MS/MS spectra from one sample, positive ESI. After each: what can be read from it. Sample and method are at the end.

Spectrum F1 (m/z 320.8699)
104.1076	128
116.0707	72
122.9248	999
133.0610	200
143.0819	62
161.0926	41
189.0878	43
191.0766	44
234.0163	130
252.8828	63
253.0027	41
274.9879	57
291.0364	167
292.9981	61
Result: Low-mass fragments fit 116.0707 C5H10NO2+, 104.1076 C5H14NO+. No formula scored well. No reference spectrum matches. Eluted at 0.6 min.

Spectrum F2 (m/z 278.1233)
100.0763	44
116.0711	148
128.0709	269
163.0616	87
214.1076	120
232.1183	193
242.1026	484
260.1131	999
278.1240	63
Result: Ion C11H20NO7+, likely [M+H]+ of C11H19NO7; structure open. Class: Carboxylic acids and derivatives. Eluted at 0.6 min.
Peaks: 100.0763 C5H10NO+ (loss of C6H10O6) | 116.0711 C5H10NO2+ (loss of C6H10O5) | 128.0709 C6H10NO2+ (loss of C5H10O5) | 163.0616 C6H11O5+ (loss of C5H9NO2) | 214.1076 C10H16NO4+ (loss of CH2O2 + H2O) | 232.1183 C10H18NO5+ (loss of CH2O2) | 242.1026 C11H16NO5+ (loss of 2 H2O) | 278.1240 precursor
Candidates for C11H19NO7 [M+H]+, with the chance of each: N-(1-Deoxy-1-fructosyl)proline, O=C(O)C1CCCN1CC1(O)OC(CO)C(O)C1O, p=0.27 | O=C(O)C1CCCN1CC1(O)OCC(O)C(O)C1O, p=0.16 | O=C(OCC1OC(O)C(O)C(O)C1O)C1CCCN1, p=0.04 | O=CC(O)C(O)C(O)C(O)CN1CCCC1C(=O)O (in silico), p=0.04 | not listed, p=0.49

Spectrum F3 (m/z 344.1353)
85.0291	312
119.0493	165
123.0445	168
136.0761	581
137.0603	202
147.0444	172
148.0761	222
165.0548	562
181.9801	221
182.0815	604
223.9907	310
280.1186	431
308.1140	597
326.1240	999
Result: Likely N-Fructosyl tyrosine, O=C(O)C(Cc1ccc(O)cc1)NCC1(O)OC(CO)C(O)C1O or a close isomer (C15H21NO8, [M+H]+). Class: Carboxylic acids and derivatives. Eluted at 0.7 min.
Peaks: 85.0291 C4H5O2+ | 119.0493 C8H7O+ | 123.0445 C7H7O2+ | 136.0761 C8H10NO+ | 137.0603 C8H9O2+ | 147.0444 C9H7O2+ (loss of C6H15NO6) | 148.0761 C9H10NO+ (loss of C6H12O7) | 165.0548 C9H9O3+ (loss of C6H13NO5) | 182.0815 C9H12NO3+ (loss of C6H10O5) | 280.1186 C14H18NO5+ (loss of CH2O2 + H2O) | 308.1140 C15H18NO6+ (loss of 2 H2O) | 326.1240 C15H20NO7+ (loss of H2O)
Candidates for C15H21NO8 [M+H]+, with the chance of each: N-(1-deoxy-fructopyranos-1-yl)-tyrosine betaine, O=C(O)C(Cc1ccc(O)cc1)NCC1(O)OCC(O)C(O)C1O, p=0.15 | N-Fructosyl tyrosine, O=C(O)C(Cc1ccc(O)cc1)NCC1(O)OC(CO)C(O)C1O, p=0.11 | O=C(O)C(Cc1ccc(O)cc1)NCC(=O)C(O)C(O)C(O)CO, p=0.03 | not listed, p=0.71

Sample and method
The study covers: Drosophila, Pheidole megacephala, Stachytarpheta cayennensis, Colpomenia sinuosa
MS platform: Q Exactive
Material: insect
Latitude and longitude as deposited: 21.63 N, 158.04 W
Extract: methanol-water (4:1)
Method: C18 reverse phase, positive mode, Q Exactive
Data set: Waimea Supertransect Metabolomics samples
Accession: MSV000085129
